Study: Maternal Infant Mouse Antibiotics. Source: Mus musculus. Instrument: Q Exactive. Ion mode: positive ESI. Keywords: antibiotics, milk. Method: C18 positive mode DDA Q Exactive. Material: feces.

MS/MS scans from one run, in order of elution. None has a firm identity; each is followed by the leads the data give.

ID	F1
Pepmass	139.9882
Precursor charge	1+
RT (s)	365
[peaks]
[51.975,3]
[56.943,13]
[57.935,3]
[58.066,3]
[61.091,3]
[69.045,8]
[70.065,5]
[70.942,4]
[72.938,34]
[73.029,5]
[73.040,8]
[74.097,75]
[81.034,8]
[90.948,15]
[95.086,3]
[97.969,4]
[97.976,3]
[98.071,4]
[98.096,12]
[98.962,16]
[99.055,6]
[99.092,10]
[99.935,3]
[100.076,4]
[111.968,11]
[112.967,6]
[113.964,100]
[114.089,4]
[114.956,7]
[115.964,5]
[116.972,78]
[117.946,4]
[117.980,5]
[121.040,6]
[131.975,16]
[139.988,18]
Likely inorganic or metal-containing ion. A better scan would help confirm this.

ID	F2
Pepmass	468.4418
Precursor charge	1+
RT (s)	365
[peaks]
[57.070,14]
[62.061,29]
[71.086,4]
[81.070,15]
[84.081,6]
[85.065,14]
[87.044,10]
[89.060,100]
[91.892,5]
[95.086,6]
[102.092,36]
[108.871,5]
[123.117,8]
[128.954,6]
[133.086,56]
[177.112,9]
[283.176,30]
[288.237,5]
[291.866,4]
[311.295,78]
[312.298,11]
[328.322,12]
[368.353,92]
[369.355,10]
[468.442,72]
Tentatively CCCCCCCCCCCCCCCCCC(=O)OCCN1C(C)(C)CC(O)CC1(C)C or a related isomer (C29H57NO3, [M+H]+). Likely class: Fatty Acyls.
Structure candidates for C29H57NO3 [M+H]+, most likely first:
0.39 CCCCCCCCCCCCCCCCCC(=O)OCCN1C(C)(C)CC(O)CC1(C)C
0.61 something else
Assigned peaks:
468.442 = C29H58NO3+ precursor
368.353 = C23H46NO2+
328.322 = C20H42NO2+
311.295 = C20H39O2+
123.117 = C9H15+
102.092 = C5H12NO+
95.086 = C7H11+
87.044 = C4H7O2+
85.065 = C5H9O+
84.081 = C5H10N+
81.070 = C6H9+
71.086 = C5H11+
62.061 = C2H8NO+
57.070 = C4H9+

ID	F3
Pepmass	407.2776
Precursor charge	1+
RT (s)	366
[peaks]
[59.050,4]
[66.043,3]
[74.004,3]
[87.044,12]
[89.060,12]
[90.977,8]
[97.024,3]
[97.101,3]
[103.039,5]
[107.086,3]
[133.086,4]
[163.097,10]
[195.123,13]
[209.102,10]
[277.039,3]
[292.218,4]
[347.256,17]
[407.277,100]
Tentative composition C22H40NaO5+. Another ion of the same compound would help confirm this.
Assigned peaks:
407.277 = C22H40NaO5+ precursor
347.256 = C20H36NaO3+ loss of C2H4O2
195.123 = C8H19O5+
163.097 = C7H15O4+
107.086 = C8H11+
103.039 = C4H7O3+
97.101 = C7H13+
87.044 = C4H7O2+
59.050 = C3H7O+

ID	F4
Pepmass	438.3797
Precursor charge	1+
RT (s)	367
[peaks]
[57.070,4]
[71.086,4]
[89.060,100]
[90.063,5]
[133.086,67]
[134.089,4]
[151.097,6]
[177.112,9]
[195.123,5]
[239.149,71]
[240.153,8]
Ion C23H52NO6+, likely [M+NH4]+ of C23H48O6; structure open.
Structure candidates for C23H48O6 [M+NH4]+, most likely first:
0.20 2-[2-[2-[2-(2-tridecoxyethoxy)ethoxy]ethoxy]ethoxy]ethanol, CCCCCCCCCCCCCOCCOCCOCCOCCOCCO
0.11 CCCCCCCCCCCC(C)OCCOCCOCCOCCOCCO (in silico)
0.69 something else
Assigned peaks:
239.149 = C10H23O6+
195.123 = C8H19O5+
151.097 = C6H15O4+
57.070 = C4H9+

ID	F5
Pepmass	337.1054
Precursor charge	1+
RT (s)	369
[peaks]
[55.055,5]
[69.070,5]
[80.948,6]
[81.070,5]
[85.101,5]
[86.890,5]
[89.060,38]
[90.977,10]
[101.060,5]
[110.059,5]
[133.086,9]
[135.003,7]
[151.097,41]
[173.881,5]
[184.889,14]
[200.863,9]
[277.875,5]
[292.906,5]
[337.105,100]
Tentative composition C18H18NaO5+. A better scan would help confirm this.

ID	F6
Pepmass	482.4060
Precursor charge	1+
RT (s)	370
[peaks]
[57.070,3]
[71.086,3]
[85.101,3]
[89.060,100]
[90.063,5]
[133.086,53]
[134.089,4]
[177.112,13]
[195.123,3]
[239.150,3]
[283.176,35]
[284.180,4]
Ion C25H56NO7+, likely [M+NH4]+ of C25H52O7; structure open. Likely class: Organooxygen compounds.
Structure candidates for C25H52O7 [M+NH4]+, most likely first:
0.27 CCCCCCCCCCCCCOCCOCCOCCOCCOCCOCCO
0.08 CCCCCCCCCCCC(C)OCCOCCOCCOCCOCCOCCO (in silico)
0.65 something else
Assigned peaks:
283.176 = C12H27O7+

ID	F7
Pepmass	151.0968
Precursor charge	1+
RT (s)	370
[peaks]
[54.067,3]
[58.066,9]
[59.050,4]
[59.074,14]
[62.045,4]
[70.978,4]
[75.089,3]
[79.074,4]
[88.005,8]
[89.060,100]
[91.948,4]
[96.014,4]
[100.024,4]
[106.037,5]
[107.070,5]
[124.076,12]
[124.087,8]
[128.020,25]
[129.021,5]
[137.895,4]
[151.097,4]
[M+H]+ of C6H14O4, probably Triethylene glycol, OCCOCCOCCO. Likely class: Organooxygen compounds.
Structure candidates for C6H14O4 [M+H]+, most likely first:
0.73 Triethylene glycol, OCCOCCOCCO
0.27 something else
Assigned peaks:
151.097 = C6H15O4+ precursor
107.070 = C4H11O3+ loss of C2H4O
89.060 = C4H9O2+ from *CCOCCO
59.050 = C3H7O+ loss of C3H8O3

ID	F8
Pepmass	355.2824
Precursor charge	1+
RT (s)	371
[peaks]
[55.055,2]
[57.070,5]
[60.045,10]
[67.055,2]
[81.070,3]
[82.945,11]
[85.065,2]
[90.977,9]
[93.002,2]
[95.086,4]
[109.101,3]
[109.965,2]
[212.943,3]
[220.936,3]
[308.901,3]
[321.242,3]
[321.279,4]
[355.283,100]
Low-mass fragments fit 109.101 C8H13+, 95.086 C7H11+, 85.065 C5H9O+, 81.070 C6H9+, 67.055 C5H7+, 60.045 C2H6NO+.

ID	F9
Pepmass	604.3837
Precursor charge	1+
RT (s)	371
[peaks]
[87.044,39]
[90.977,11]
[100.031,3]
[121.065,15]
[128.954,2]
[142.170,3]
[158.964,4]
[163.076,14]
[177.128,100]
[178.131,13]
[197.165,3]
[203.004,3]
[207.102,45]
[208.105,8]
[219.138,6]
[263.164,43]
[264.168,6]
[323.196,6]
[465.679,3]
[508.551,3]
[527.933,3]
[M+NH4]+ of C34H50O8, probably Cc1cc(CCC(=O)OCCOCCOCCOC(=O)CCc2cc(C)c(O)c(C(C)(C)C)c2)cc(C(C)(C)C)c1O. Likely class: Benzene and substituted derivatives.
Structure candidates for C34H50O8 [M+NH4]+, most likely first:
0.85 Cc1cc(CCC(=O)OCCOCCOCCOC(=O)CCc2cc(C)c(O)c(C(C)(C)C)c2)cc(C(C)(C)C)c1O
0.15 something else
Assigned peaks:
263.164 = C16H23O3+ from *CCOC(=O)CCc1cc(C)c(O)c(C(C)(C)C)c1
219.138 = C14H19O2+ from *C(=O)CCc1cc(C)c(O)c(C(C)(C)C)c1
207.102 = C12H15O3+
177.128 = C12H17O+ from *Cc1cc(C)c(O)c(C(C)(C)C)c1
163.076 = C10H11O2+
121.065 = C8H9O+
87.044 = C4H7O2+

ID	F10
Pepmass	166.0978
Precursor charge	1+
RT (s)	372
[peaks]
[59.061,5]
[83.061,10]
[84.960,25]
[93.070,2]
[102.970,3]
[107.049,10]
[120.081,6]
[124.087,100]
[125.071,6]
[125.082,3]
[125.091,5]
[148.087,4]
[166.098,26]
Ion C8H12N3O+, likely [M+H]+ of C8H11N3O; structure open.
Assigned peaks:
166.098 = C8H12N3O+ precursor
125.071 = C6H9N2O+ loss of C2H3N
124.087 = C6H10N3+ loss of C2H2O
107.049 = C7H7O+ loss of CH5N3
83.061 = C4H7N2+ loss of C4H5NO
59.061 = C2H7N2+

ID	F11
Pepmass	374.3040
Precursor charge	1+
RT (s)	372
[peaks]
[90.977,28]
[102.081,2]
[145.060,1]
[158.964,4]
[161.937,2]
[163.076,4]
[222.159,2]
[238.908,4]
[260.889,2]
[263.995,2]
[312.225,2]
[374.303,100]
Tentative composition C22H41NNaO2+. Another ion of the same compound would help confirm this.

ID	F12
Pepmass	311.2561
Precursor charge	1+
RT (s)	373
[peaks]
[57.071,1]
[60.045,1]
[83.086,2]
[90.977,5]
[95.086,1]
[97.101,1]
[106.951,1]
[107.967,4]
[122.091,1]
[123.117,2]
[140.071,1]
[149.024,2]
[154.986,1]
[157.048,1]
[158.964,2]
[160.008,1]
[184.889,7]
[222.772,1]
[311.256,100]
Composition C17H36NaO3+; not identified further. Another ion of the same compound would help confirm this.

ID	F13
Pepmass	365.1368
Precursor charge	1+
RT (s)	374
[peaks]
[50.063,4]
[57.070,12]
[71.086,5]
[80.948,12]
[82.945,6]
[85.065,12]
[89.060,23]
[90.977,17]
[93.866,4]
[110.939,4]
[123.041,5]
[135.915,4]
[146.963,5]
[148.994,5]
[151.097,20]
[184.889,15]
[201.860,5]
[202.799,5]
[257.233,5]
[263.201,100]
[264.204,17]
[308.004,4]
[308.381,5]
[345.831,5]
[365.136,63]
Tentative composition C20H22NaO5+. Another ion of the same compound would help confirm this. Much of the strong signal is not assigned to this ion.

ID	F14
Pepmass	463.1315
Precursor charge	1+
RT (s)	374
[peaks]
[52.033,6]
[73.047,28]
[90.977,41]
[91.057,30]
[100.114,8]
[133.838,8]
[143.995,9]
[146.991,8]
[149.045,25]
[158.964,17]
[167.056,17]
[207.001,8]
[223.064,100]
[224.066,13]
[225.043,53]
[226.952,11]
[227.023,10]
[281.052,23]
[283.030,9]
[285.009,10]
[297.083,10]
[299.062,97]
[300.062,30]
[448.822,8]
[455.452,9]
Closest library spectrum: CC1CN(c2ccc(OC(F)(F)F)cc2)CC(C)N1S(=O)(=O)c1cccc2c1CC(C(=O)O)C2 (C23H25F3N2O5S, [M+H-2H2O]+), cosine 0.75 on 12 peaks; too weak to name it. Low-mass fragments fit 149.045 C5H9O5+.

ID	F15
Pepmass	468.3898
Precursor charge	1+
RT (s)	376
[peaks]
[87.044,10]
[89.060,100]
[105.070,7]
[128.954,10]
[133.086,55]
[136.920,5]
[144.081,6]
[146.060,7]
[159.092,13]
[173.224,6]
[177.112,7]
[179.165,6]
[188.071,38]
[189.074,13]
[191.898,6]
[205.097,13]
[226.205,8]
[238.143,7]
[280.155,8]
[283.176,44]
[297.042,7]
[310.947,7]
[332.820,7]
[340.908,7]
Ion C24H54NO7+, likely [M+NH4]+ of C24H50O7; structure open. Likely class: Organooxygen compounds.
Structure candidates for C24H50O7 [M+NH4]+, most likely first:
0.14 Hexaethylene glycol monododecyl ether, CCCCCCCCCCCCOCCOCCOCCOCCOCCOCCO
0.10 CCCCCCCCCCC(C)OCCOCCOCCOCCOCCOCCO (in silico)
0.05 CC(C)CC(C)CC(CC(C)C)OCCOCCOCCOCCOCCOCCO
0.71 something else
Assigned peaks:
283.176 = C12H27O7+
105.070 = C8H9+
87.044 = C4H7O2+

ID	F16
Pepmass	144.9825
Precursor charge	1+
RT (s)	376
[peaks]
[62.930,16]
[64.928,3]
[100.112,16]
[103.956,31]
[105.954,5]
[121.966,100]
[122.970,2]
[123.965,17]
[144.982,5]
Likely inorganic or metal-containing ion.
